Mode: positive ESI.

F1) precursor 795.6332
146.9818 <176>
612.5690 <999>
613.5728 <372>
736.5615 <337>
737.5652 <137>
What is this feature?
Likely formula C44H89N2O6P ([M+Na]+, ion C44H89N2NaO6P+). Class: Sphingolipids. It comes off at 22.5 min.
Fragment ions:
736.5615 = C41H80NNaO6P+ (C3H9N lost)
146.9818 = C2H5NaO4P+

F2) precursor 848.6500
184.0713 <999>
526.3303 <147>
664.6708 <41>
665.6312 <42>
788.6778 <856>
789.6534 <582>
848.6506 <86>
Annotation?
Tentative composition C50H91NO7P+. It comes off at 22.5 min.

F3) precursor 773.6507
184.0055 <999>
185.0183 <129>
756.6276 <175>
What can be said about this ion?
Ion formula C44H90N2O6P+; adduct and structure open. A better scan would help confirm this. It comes off at 22.6 min.

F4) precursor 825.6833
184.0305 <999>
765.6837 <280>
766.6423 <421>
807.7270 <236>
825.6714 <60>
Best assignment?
Likely the lipid SM 43:3;O2 (C48H93N2O6P, [M+H]+). A better scan would help confirm this. It comes off at 22.6 min.

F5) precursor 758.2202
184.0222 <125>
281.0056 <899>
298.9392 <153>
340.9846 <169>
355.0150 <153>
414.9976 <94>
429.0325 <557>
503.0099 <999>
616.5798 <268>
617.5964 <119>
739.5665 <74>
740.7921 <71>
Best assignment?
Reads as siloxane background ion. A better scan would help confirm this. It comes off at 22.6 min.

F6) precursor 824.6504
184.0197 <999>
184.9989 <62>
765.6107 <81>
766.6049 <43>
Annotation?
Tentative composition C48H91NO7P+. Much of the strong signal is not assigned to this ion. It comes off at 22.8 min.

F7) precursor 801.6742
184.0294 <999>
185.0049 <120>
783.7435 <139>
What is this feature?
Tentative composition C46H92N2O6P+. The selected precursor is its M+2 isotope peak. It comes off at 22.8 min.

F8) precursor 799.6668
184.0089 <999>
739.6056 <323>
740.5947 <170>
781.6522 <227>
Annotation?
Ion formula C46H92N2O6P+; adduct and structure open. A better scan would help confirm this. It comes off at 22.9 min.

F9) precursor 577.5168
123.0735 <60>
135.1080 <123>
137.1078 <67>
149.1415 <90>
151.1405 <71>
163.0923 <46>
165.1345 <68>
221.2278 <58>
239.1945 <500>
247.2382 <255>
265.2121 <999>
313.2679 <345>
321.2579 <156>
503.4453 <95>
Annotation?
Tentative composition C37H69O4+. A better scan would help confirm this. Much of the strong signal is not assigned to this ion. It comes off at 23.1 min.

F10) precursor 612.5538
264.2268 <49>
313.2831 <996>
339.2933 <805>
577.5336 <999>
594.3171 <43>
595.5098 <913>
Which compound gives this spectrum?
Tentative composition C37H74NO5+. A better scan would help confirm this. Much of the strong signal is not assigned to this ion. It comes off at 23.1 min.

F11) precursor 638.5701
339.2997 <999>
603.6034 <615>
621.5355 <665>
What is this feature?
Tentative composition C39H76NO5+. A better scan would help confirm this. Much of the strong signal is not assigned to this ion. It comes off at 23.1 min.

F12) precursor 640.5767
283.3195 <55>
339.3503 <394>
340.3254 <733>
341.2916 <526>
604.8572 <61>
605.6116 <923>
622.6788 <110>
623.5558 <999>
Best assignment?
Tentative composition C39H76NO5+. The selected precursor is its M+2 isotope peak. It comes off at 23.2 min.

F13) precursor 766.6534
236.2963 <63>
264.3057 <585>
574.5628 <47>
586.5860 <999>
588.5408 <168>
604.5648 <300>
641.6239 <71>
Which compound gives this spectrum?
Ion formula C46H88NO7+; adduct and structure open. A better scan would help confirm this. It comes off at 23.4 min.

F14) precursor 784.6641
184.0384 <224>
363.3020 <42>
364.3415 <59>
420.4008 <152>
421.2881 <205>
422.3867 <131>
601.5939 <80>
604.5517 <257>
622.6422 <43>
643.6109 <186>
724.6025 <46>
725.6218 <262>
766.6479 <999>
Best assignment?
Tentative composition C46H90NO8+. It comes off at 23.4 min.

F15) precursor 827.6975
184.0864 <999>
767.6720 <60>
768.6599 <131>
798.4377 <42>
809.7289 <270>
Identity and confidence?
A weak lead: SM 43:2;O2, C48H95N2O6P, [M+H]+. A better scan would help confirm this. It comes off at 23.4 min.
Fragment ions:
768.6599 = C46H91NO5P+ (C2H5NO lost)

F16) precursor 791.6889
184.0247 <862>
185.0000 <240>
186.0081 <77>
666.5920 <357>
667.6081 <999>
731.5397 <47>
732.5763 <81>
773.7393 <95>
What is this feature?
Tentative composition C45H94N2O6P+. The selected precursor is its M+2 isotope peak. It comes off at 23.4 min.

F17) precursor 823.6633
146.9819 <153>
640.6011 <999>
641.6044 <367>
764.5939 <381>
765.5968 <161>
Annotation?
Likely formula C46H93N2O6P ([M+Na]+, ion C46H93N2NaO6P+). Class: Sphingolipids. It comes off at 23.5 min.
Fragment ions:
764.5939 = C43H84NNaO6P+ (C3H9N lost)
146.9819 = C2H5NaO4P+

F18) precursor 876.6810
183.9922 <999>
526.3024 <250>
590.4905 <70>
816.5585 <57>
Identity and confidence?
Tentative composition C52H95NO7P+. Class: Glycerophospholipids. A better scan would help confirm this. It comes off at 23.6 min.
Fragment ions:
590.4905 = C33H69NO5P+
183.9922 = C7H5O4P+•

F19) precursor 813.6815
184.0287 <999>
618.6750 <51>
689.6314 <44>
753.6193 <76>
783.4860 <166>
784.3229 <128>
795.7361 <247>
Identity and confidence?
A weak lead: SM 42:2;O2, C47H93N2O6P, [M+H]+. A better scan would help confirm this. It comes off at 23.6 min.
Fragment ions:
689.6314 = C40H86N2O4P+
184.0287 = C8H9O3P+•

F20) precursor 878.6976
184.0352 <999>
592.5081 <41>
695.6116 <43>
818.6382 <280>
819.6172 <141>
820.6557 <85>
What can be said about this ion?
Tentative composition C52H97NO7P+. A better scan would help confirm this. It comes off at 23.8 min.

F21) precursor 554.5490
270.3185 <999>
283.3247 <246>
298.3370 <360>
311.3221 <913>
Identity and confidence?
Tentative composition C35H72NO3+. A better scan would help confirm this. It comes off at 23.8 min.

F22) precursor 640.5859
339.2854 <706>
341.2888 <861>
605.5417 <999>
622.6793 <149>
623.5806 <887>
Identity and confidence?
Ion formula C39H78NO5+; adduct and structure open. It comes off at 24.1 min.

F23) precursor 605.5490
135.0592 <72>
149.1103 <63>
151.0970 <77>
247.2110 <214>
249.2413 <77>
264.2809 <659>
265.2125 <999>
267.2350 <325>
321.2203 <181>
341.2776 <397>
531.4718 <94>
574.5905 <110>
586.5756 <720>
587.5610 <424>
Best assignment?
Tentative composition C39H73O4+. Much of the strong signal is not assigned to this ion. It comes off at 24.1 min.

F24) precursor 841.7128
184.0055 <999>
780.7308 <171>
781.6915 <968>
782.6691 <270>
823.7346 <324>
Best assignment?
Tentative composition C49H98N2O6P+. A better scan would help confirm this. It comes off at 24.2 min.

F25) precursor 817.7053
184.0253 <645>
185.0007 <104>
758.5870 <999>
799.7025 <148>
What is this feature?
Tentative composition C47H96N2O6P+. The selected precursor is its M+2 isotope peak. It comes off at 24.2 min.

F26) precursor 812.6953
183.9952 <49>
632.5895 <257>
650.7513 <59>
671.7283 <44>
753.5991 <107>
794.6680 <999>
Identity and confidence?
Ion formula C48H94NO8+; adduct and structure open. A better scan would help confirm this. It comes off at 24.3 min.

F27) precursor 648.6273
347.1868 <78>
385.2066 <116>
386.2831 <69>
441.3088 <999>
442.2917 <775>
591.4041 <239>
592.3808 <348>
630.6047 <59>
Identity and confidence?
Ion formula C42H82NO3+; adduct and structure open. A better scan would help confirm this. It comes off at 24.4 min.

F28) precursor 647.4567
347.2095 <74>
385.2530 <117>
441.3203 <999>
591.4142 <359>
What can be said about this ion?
Ion formula C42H64O3P+; adduct and structure open. A better scan would help confirm this. It comes off at 24.5 min.

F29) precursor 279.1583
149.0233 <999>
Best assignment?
Likely formula C16H22O4 ([M+H]+, ion C16H23O4+). Class: Benzene and substituted derivatives. A better scan would help confirm this. It comes off at 24.5 min.
Ranked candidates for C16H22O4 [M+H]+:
Dibutyl phthalate, CCCCOC(=O)c1ccccc1C(=O)OCCCC (25%)
Diisobutyl phthalate, CC(C)COC(=O)c1ccccc1C(=O)OCC(C)C (7%)
Octyl hydrogen phthalate, CCCCCCCCOC(=O)c1ccccc1C(=O)O (5%)
not listed (63%)
Fragment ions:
149.0233 = C8H5O3+

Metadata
Organism or sample type: Homo sapiens
Sample: method: LC-MS positive mode, Orbitrap Velos, CSH column; extract: modified Folch chloroform/methanol; material: plasma
Dataset: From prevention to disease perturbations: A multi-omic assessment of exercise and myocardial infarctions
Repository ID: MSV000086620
